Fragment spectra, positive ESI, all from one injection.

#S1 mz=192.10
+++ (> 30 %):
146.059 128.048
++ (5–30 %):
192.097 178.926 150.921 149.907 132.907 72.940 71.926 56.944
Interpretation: Reads as inorganic or metal-containing ion. This scan alone may not settle the call. Estimated probability 0.78. It comes off at 324 s.

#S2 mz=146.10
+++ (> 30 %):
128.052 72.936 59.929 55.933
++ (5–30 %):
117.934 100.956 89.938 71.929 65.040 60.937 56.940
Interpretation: Reads as inorganic or metal-containing ion. This scan alone may not settle the call. Estimated probability 0.78. It comes off at 324 s.

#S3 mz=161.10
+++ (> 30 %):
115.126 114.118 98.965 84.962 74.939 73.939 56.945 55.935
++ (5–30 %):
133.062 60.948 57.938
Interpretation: Reads as inorganic or metal-containing ion. This scan alone may not settle the call. Estimated probability 0.78. It comes off at 324 s.

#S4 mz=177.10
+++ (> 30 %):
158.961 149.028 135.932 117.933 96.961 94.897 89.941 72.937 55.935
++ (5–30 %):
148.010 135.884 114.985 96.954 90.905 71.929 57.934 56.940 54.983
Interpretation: Reads as inorganic or metal-containing ion. Estimated probability 0.80. It comes off at 325 s.

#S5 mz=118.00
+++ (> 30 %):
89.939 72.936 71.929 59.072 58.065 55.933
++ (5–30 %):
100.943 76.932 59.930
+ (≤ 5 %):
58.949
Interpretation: Reads as inorganic or metal-containing ion. Estimated probability 0.80. It comes off at 325 s.

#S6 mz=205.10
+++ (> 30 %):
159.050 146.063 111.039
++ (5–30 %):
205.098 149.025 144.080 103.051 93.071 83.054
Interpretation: Reads as inorganic or metal-containing ion. This scan alone may not settle the call. Estimated probability 0.78. It comes off at 325 s.

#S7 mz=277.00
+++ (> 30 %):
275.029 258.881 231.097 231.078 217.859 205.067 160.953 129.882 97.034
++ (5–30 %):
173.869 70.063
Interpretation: Reads as inorganic or metal-containing ion. This scan alone may not settle the call. Estimated probability 0.78. It comes off at 325 s.

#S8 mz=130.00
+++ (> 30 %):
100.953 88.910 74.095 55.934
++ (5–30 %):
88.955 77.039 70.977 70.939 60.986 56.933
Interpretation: Reads as inorganic or metal-containing ion. This scan alone may not settle the call. Estimated probability 0.78. It comes off at 325 s.

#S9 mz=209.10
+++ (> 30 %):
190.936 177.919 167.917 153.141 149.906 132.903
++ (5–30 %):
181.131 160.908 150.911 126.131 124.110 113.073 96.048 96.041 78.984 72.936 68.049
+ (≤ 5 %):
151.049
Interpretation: Reads as inorganic or metal-containing ion. Estimated probability 0.80. It comes off at 325 s.

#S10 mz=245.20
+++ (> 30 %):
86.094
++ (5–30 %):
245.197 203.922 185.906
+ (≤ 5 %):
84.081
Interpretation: Reads as inorganic or metal-containing ion. This scan alone may not settle the call. Estimated probability 0.78. It comes off at 325 s.

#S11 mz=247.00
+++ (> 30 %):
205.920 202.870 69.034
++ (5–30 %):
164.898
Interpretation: Reads as inorganic or metal-containing ion. This scan alone may not settle the call. Estimated probability 0.78. It comes off at 325 s.

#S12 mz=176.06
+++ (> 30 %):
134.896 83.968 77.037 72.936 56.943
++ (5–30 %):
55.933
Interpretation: Reads as inorganic or metal-containing ion. This scan alone may not settle the call. Estimated probability 0.78. It comes off at 326 s.

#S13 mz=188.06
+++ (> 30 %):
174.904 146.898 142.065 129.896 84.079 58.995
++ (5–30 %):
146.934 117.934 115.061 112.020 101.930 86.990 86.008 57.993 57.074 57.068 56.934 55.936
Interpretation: Reads as inorganic or metal-containing ion. This scan alone may not settle the call. Estimated probability 0.78. It comes off at 326 s.

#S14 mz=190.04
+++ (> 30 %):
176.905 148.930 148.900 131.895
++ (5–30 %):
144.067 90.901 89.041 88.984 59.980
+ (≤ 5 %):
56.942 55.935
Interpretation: Reads as inorganic or metal-containing ion. Estimated probability 0.80. It comes off at 326 s.

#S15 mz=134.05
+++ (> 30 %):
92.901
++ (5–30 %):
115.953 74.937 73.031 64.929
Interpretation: Reads as inorganic or metal-containing ion. Estimated probability 0.80. It comes off at 326 s.

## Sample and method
Organism: Mus musculus
MS platform: ABI Sciex 5600 TripleTOF
Sample metadata: treatment: untreated control; material: serum; genotype: wild type; chromatography: Reversed phase; ACQUITY UPLC BEH C18 (100 x 2.1mm,1.7um)
Dataset: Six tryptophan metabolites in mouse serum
